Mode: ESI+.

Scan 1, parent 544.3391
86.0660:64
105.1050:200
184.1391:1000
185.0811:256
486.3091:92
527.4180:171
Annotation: The ion is C28H51NO7P+. A better scan would help confirm this. Observed at 15.3 min.

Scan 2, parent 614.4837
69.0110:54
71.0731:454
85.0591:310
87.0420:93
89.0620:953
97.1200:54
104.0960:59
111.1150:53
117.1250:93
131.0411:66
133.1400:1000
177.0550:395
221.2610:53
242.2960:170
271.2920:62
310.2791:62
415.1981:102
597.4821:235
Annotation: Ion formula probably C31H68NO10+. Some main peaks are unassigned, so the spectrum may be mixed. Observed at 15.3 min.

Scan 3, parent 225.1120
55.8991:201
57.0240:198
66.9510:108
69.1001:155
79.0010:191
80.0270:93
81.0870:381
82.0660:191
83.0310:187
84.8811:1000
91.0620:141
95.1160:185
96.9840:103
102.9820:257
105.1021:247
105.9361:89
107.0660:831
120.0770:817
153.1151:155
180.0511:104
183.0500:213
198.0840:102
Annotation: The ion is C12H17O4+. A better scan would help confirm this. Some main peaks are unassigned, so the spectrum may be mixed. Observed at 15.3 min.

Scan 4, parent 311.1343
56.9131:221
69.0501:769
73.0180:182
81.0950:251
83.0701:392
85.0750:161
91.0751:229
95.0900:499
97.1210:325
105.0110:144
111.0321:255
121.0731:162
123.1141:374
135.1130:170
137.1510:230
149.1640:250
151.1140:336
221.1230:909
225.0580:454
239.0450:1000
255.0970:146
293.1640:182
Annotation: Likely metal adduct ion. A better scan would help confirm this. Observed at 15.3 min.

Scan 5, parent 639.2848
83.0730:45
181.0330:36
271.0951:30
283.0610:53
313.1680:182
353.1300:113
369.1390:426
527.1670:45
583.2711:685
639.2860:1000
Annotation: Formula candidates: C27H44N4NaO12+ 0.09. Observed at 15.3 min.

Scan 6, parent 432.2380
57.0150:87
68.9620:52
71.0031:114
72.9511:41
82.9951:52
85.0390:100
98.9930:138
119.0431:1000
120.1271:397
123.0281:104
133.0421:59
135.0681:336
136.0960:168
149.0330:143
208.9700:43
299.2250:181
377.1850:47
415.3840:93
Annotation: Unknown. Observed at 15.3 min.

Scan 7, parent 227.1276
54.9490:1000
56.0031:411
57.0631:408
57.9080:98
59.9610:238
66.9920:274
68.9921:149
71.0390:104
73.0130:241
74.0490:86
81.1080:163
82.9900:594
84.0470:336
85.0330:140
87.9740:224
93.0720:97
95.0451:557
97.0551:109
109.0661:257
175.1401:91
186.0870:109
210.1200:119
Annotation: The ion is C12H19O4+. A better scan would help confirm this. Some main peaks are unassigned, so the spectrum may be mixed. Observed at 15.3 min.

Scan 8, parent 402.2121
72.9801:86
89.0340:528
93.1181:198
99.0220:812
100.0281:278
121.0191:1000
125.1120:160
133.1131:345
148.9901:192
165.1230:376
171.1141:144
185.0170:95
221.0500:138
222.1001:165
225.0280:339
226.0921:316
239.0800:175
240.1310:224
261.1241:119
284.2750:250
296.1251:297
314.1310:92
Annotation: Likely siloxane background ion. A better scan would help confirm this. Observed at 15.3 min.

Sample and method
Source: Homo sapiens
Instrument: Orbitrap Eclipse
Sample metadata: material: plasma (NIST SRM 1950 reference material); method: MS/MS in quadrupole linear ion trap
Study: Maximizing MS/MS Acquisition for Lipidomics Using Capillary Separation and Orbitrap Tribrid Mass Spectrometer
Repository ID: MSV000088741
